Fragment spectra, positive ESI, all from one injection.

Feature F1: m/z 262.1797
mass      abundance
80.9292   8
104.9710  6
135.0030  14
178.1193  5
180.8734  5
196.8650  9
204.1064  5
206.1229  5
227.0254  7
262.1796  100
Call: Best ion formula, uncertain: C16H24NO2+. This scan alone may not settle the call. Retention 868 s.

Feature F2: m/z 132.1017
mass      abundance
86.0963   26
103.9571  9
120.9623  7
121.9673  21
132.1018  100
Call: Ion C6H14NO2+, likely [M+H]+ of C6H13NO2; structure open. Retention 821 s.

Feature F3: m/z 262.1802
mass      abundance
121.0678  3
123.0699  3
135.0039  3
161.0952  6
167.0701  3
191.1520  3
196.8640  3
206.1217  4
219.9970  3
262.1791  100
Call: Best ion formula, uncertain: C16H24NO2+. This scan alone may not settle the call. Retention 804 s.

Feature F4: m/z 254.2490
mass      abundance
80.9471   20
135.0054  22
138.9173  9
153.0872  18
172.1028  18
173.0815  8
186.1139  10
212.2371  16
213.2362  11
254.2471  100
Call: Best ion formula, uncertain: C16H32NO+. This scan alone may not settle the call. Retention 842 s.

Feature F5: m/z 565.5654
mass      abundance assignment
281.2985  12
282.2796  84        C18H36NO+
283.2822  16
299.3076  27        C18H39N2O+
309.3308  24
310.3106  100       C20H40NO+
311.3165  22
327.3333  18
563.2568  7
565.5659  99        C36H73N2O2+ (precursor)
Call: [M+H]+ of C36H72N2O2; probably N-[2-(hexadecanoylamino)ethyl]octadecanamide, CCCCCCCCCCCCCCCCCC(=O)NCCNC(=O)CCCCCCCCCCCCCCC or a near isomer. Class: Fatty Acyls. This scan alone may not settle the call. Retention 855 s.
Ranked candidates for C36H72N2O2 [M+H]+: N-[2-(hexadecanoylamino)ethyl]octadecanamide, CCCCCCCCCCCCCCCCCC(=O)NCCNC(=O)CCCCCCCCCCCCCCC 0.74 | none of these 0.26

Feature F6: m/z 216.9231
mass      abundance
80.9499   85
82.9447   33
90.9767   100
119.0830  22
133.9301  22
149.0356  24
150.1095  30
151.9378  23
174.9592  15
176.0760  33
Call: Likely salt cluster ion: C2O2ClF3Na3+. This scan alone may not settle the call. Retention 805 s.

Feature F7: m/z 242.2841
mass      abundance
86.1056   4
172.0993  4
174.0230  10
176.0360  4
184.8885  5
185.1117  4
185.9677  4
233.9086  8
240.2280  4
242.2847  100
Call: Best ion formula, uncertain: C16H36N+. Retention 817 s.

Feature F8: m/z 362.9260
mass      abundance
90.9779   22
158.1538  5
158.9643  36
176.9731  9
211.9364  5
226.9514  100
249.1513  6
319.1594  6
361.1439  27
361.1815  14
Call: Likely inorganic or metal-containing ion. Retention 877 s.

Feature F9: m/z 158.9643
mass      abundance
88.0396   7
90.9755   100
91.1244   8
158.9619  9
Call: Likely salt cluster ion: C2H2O4Na3+. This scan alone may not settle the call. Retention 793 s.

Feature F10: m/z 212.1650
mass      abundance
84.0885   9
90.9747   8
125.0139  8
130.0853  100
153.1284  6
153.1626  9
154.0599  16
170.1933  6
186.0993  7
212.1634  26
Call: Composition C12H22NO2+; not identified further. This scan alone may not settle the call. Retention 850 s.

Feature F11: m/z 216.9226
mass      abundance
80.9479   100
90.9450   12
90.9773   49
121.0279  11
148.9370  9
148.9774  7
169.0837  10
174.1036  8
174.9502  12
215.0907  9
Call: Likely salt cluster ion: C2H2O4ClNa4+. Retention 871 s.

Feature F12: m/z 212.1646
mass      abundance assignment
108.0805  7         C7H10N+
130.0857  100       C6H12NO2+ (loss of C6H10)
131.0906  7
131.9293  4
146.0940  6
170.1904  10
185.0928  6
212.1625  37        C12H22NO2+ (precursor)
Call: Ion C12H22NO2+, likely [M+H]+ of C12H21NO2; structure open. Retention 820 s.
Ranked candidates for C12H21NO2 [M+H]+: 1-(cyclohexylamino)cyclopentane-1-carboxylic acid, O=C(O)C1(NC2CCCCC2)CCCC1 0.15 | cyclohexyl piperidine-2-carboxylate, O=C(OC1CCCCC1)C1CCCCN1 0.04 | cyclohexyl piperidine-1-carboxylate, O=C(OC1CCCCC1)N1CCCCC1 0.04 | none of these 0.77

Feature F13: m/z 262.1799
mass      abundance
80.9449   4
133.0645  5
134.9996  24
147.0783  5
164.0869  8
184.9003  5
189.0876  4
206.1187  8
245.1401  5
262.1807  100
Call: Best ion formula, uncertain: C16H24NO2+. Retention 836 s.

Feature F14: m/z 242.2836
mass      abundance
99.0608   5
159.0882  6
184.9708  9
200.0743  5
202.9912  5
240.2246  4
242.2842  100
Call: Composition C16H36N+; not identified further. This scan alone may not settle the call. Retention 852 s.

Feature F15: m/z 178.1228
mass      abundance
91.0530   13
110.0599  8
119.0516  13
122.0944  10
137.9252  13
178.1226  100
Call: Ion C11H16NO+, likely [M+H]+ of C11H15NO; structure open. Retention 847 s.

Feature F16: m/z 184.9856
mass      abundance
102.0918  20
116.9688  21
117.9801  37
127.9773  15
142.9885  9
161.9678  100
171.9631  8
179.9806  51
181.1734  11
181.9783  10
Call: Likely inorganic or metal-containing ion. Retention 793 s.

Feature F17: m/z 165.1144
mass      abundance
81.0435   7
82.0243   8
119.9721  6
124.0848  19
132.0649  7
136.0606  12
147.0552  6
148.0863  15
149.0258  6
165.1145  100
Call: Best ion formula, uncertain: C8H13N4+. This scan alone may not settle the call. Retention 808 s.

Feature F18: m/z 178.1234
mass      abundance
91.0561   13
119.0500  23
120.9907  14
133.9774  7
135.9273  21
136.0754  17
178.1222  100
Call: Composition C11H16NO+; not identified further. This scan alone may not settle the call. Retention 815 s.

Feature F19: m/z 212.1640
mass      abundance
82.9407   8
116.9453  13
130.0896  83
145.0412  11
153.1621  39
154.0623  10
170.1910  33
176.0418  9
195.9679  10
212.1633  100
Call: Formula: undetermined. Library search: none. Retention 784 s.

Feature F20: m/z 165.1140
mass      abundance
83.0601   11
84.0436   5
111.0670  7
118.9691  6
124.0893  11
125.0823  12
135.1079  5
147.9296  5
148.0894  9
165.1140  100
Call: Composition C8H13N4+; not identified further. This scan alone may not settle the call. Retention 873 s.

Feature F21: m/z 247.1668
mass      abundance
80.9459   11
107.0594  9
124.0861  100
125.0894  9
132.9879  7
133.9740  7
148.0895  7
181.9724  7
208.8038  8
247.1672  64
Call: Best ion formula, uncertain: C12H19N6+. This scan alone may not settle the call. Retention 790 s.

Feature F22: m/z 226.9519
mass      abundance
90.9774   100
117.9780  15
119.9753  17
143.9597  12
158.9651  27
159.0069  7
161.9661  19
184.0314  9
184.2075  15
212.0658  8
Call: Likely inorganic or metal-containing ion. Retention 818 s.

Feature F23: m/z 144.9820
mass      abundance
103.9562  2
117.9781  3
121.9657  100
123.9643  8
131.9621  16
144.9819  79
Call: Likely inorganic or metal-containing ion. Retention 795 s.

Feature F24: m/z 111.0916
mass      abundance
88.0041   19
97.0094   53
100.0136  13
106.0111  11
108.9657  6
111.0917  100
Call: Composition C6H11N2+; not identified further. Retention 874 s.

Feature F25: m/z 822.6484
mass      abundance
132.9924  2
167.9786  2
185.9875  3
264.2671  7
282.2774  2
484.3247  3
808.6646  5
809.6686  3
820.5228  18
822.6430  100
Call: Best ion formula, uncertain: C46H89NNaO9+. This ion alone may not settle the call. Retention 807 s.

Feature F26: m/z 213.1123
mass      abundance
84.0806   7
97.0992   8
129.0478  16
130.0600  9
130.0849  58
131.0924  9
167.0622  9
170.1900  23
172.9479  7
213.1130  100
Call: Best ion formula, uncertain: C12H13N4+. This scan alone may not settle the call. Retention 807 s.

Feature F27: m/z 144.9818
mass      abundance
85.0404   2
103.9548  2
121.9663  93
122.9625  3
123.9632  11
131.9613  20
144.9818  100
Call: Likely inorganic or metal-containing ion. Retention 830 s.

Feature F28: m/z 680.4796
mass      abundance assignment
383.1413  27        C22H24O4P+
439.2047  20        C26H32O4P+
440.2072  13
495.2652  31        C30H40O4P+
551.3279  37        C34H48O4P+
607.3925  25        C38H56O4P+ (loss of C4H11N)
608.3902  17        C37H55NO4P+ (loss of C5H12)
663.4547  100       C42H64O4P+ (loss of NH3)
664.4532  52        C41H63NO4P+ (loss of CH4)
677.4095  13
Call: Best ion formula, uncertain: C42H67NO4P+. Class: Organic phosphoric acids and derivatives. Retention 802 s.

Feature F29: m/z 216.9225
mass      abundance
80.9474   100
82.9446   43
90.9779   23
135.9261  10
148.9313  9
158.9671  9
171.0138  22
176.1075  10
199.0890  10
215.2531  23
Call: Likely salt cluster ion: C2O2ClF3Na3+. Retention 835 s.

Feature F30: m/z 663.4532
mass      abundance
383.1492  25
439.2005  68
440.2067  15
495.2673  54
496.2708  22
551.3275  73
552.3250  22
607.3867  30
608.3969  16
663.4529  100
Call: Composition C42H64O4P+; not identified further. This scan alone may not settle the call. Retention 801 s.

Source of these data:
Species: Mus musculus
Instrument: maXis
Preparation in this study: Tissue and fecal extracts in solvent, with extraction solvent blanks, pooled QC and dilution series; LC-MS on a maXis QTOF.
Dataset: CalTech murine model autism study
Accession: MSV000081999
